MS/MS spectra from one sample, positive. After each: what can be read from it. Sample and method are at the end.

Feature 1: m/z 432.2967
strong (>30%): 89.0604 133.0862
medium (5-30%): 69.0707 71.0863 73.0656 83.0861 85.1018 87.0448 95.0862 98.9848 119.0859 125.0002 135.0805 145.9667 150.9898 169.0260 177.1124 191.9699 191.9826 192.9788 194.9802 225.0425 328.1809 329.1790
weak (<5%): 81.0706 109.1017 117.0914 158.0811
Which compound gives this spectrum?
Fragments with one fitting formula: 119.0859 C9H11+, 95.0862 C7H11+, 89.0604 C4H9O2+, 87.0448 C4H7O2+, 85.1018 C6H13+, 83.0861 C6H11+, 73.0656 C4H9O+, 71.0863 C5H11+, 69.0707 C5H9+. RT 2228 s.

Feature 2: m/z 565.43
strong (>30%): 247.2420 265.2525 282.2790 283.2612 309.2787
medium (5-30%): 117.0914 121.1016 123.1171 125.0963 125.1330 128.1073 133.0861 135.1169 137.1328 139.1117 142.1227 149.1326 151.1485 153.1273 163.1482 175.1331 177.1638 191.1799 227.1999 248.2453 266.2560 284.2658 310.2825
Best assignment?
Fragments with one fitting formula: 151.1485 C11H19+, 137.1328 C10H17+, 135.1169 C10H15+, 128.1073 C7H14NO+, 125.1330 C9H17+, 123.1171 C9H15+, 121.1016 C9H13+, 117.0914 C6H13O2+. RT 2228 s.

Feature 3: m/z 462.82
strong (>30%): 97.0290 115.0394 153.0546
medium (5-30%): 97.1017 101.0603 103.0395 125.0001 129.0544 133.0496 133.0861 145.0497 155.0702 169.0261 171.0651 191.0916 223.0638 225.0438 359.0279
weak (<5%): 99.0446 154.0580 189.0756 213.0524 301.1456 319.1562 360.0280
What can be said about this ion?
Fragments with one fitting formula: 115.0394 C5H7O3+, 103.0395 C4H7O3+, 101.0603 C5H9O2+, 97.1017 C7H13+, 97.0290 C5H5O2+. RT 2230 s.

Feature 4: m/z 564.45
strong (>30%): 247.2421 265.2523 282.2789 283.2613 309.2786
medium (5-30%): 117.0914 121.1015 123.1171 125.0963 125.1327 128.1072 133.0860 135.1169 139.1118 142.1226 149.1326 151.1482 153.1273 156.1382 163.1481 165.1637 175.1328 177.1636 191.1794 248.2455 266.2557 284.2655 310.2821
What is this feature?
Fragments with one fitting formula: 128.1072 C7H14NO+, 125.1327 C9H17+, 125.0963 C8H13O+, 123.1171 C9H15+, 121.1015 C9H13+, 117.0914 C6H13O2+. RT 2231 s.

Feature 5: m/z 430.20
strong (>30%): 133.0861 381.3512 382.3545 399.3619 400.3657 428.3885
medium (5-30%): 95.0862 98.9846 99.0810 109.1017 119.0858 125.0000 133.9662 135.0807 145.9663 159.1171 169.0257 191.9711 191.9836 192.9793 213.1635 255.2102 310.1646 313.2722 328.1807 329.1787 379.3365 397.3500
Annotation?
Fragments with one fitting formula: 169.0257 C6H5N2O4+, 159.1171 C12H15+, 135.0807 C9H11O+, 119.0858 C9H11+, 109.1017 C8H13+, 99.0810 C6H11O+, 95.0862 C7H11+. RT 2232 s.

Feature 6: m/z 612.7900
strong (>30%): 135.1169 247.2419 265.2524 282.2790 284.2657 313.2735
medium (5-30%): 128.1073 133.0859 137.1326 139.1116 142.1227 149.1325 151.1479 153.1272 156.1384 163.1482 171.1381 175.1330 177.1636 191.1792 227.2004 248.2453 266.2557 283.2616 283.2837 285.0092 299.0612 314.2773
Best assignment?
Fragments with one fitting formula: 137.1326 C10H17+, 135.1169 C10H15+, 128.1073 C7H14NO+. RT 2233 s.

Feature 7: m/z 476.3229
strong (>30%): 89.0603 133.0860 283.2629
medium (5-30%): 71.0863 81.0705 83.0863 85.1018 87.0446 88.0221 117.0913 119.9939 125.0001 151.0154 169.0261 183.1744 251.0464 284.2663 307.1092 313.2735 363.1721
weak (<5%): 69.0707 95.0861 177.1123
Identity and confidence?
Fragments with one fitting formula: 117.0913 C6H13O2+, 89.0603 C4H9O2+, 87.0446 C4H7O2+, 85.1018 C6H13+, 83.0863 C6H11+, 81.0705 C6H9+, 71.0863 C5H11+. RT 2237 s.

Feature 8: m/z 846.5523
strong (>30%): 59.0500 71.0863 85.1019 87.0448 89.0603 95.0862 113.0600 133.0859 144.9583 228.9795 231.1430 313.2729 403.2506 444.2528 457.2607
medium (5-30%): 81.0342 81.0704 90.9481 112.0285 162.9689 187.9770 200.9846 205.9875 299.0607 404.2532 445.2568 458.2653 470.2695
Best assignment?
Fragments with one fitting formula: 113.0600 C6H9O2+, 95.0862 C7H11+, 89.0603 C4H9O2+, 87.0448 C4H7O2+, 85.1019 C6H13+, 81.0704 C6H9+, 81.0342 C5H5O+, 71.0863 C5H11+, 59.0500 C3H7O+. RT 2237 s.

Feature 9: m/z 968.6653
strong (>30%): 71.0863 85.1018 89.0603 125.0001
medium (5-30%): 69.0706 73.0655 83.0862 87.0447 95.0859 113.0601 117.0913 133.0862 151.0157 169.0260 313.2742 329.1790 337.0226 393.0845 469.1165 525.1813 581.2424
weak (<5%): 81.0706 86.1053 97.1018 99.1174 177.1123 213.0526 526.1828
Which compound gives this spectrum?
Fragments with one fitting formula: 117.0913 C6H13O2+, 113.0601 C6H9O2+, 95.0859 C7H11+, 89.0603 C4H9O2+, 87.0447 C4H7O2+, 85.1018 C6H13+, 83.0862 C6H11+, 73.0655 C4H9O+, 71.0863 C5H11+, 69.0706 C5H9+. RT 2238 s.

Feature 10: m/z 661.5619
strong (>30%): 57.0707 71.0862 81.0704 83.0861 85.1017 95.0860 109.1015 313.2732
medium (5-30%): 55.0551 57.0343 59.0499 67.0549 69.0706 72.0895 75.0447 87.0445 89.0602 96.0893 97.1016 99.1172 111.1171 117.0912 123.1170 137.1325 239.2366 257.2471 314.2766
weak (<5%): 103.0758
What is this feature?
Fragments with one fitting formula: 123.1170 C9H15+, 117.0912 C6H13O2+, 111.1171 C8H15+, 109.1015 C8H13+, 99.1172 C7H15+, 97.1016 C7H13+, 95.0860 C7H11+, 89.0602 C4H9O2+, 87.0445 C4H7O2+, 85.1017 C6H13+, 83.0861 C6H11+, 81.0704 C6H9+, 75.0447 C3H7O2+, 71.0862 C5H11+, 69.0706 C5H9+, 67.0549 C5H7+, 59.0499 C3H7O+, 57.0707 C4H9+, 57.0343 C3H5O+, 55.0551 C4H7+. RT 2239 s.

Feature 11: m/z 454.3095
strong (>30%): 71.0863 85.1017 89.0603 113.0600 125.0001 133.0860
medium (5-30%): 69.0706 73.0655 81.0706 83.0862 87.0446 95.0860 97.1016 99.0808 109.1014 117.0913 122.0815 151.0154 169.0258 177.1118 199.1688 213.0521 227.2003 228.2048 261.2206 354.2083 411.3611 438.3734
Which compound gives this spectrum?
Fragments with one fitting formula: 169.0258 C6H5N2O4+, 122.0815 C4H12NO3+, 117.0913 C6H13O2+, 113.0600 C6H9O2+, 109.1014 C8H13+, 99.0808 C6H11O+, 97.1016 C7H13+, 95.0860 C7H11+, 89.0603 C4H9O2+, 87.0446 C4H7O2+, 85.1017 C6H13+, 83.0862 C6H11+, 81.0706 C6H9+, 73.0655 C4H9O+, 71.0863 C5H11+, 69.0706 C5H9+. RT 2239 s.

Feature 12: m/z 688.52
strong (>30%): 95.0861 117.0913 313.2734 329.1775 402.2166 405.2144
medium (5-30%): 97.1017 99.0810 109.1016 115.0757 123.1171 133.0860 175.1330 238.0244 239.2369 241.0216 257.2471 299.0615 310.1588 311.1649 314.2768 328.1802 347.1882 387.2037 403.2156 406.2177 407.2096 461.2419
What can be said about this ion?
Fragments with one fitting formula: 123.1171 C9H15+, 117.0913 C6H13O2+, 115.0757 C6H11O2+, 109.1016 C8H13+, 99.0810 C6H11O+, 97.1017 C7H13+, 95.0861 C7H11+. RT 2240 s.

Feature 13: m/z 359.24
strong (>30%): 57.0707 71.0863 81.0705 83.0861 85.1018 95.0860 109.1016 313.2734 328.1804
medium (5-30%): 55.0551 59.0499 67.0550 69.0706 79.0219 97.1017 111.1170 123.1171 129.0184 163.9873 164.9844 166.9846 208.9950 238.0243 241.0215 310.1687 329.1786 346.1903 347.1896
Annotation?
Fragments with one fitting formula: 123.1171 C9H15+, 111.1170 C8H15+, 109.1016 C8H13+, 97.1017 C7H13+, 95.0860 C7H11+, 85.1018 C6H13+, 83.0861 C6H11+, 81.0705 C6H9+, 71.0863 C5H11+, 69.0706 C5H9+, 67.0550 C5H7+, 59.0499 C3H7O+, 57.0707 C4H9+, 55.0551 C4H7+. RT 2240 s.

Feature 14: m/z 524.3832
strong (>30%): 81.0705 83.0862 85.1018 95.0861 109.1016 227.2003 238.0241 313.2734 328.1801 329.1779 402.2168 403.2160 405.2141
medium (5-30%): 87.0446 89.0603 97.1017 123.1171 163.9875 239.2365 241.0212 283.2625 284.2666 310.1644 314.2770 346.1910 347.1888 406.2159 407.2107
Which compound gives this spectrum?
Fragments with one fitting formula: 123.1171 C9H15+, 109.1016 C8H13+, 97.1017 C7H13+, 95.0861 C7H11+, 89.0603 C4H9O2+, 87.0446 C4H7O2+, 85.1018 C6H13+, 83.0862 C6H11+, 81.0705 C6H9+. RT 2241 s.

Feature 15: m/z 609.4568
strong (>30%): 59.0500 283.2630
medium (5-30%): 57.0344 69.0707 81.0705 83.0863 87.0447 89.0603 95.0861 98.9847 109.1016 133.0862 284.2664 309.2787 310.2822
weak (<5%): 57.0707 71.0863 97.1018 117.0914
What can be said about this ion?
Fragments with one fitting formula: 109.1016 C8H13+, 95.0861 C7H11+, 89.0603 C4H9O2+, 87.0447 C4H7O2+, 83.0863 C6H11+, 81.0705 C6H9+, 69.0707 C5H9+, 59.0500 C3H7O+, 57.0344 C3H5O+. RT 2241 s.

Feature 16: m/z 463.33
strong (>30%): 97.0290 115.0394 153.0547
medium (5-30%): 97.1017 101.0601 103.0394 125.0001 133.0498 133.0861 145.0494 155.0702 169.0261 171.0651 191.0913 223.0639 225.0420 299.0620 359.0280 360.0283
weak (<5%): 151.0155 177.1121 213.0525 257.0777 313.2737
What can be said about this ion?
Fragments with one fitting formula: 115.0394 C5H7O3+, 103.0394 C4H7O3+, 101.0601 C5H9O2+, 97.1017 C7H13+, 97.0290 C5H5O2+. RT 2241 s.

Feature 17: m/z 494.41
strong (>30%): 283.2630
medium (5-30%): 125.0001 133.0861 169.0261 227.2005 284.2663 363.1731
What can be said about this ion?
Unassigned. RT 2242 s.

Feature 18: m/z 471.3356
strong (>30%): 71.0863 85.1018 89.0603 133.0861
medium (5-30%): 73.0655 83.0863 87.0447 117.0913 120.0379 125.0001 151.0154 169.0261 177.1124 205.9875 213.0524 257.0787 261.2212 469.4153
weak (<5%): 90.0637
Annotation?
Fragments with one fitting formula: 117.0913 C6H13O2+, 89.0603 C4H9O2+, 87.0447 C4H7O2+, 85.1018 C6H13+, 83.0863 C6H11+, 73.0655 C4H9O+, 71.0863 C5H11+. RT 2242 s.

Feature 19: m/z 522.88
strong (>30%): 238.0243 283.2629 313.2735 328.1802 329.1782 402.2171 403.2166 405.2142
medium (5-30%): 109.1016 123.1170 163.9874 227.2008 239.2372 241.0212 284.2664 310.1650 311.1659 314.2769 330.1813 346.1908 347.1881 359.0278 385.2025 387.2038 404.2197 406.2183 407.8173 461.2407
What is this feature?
Fragments with one fitting formula: 123.1170 C9H15+, 109.1016 C8H13+. RT 2244 s.

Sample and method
Species: Theonella swinhoei
MS platform: Q Exactive
Preparation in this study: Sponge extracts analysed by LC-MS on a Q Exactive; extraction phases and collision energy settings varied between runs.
Study: Theonella swinhoei (white chemotype)
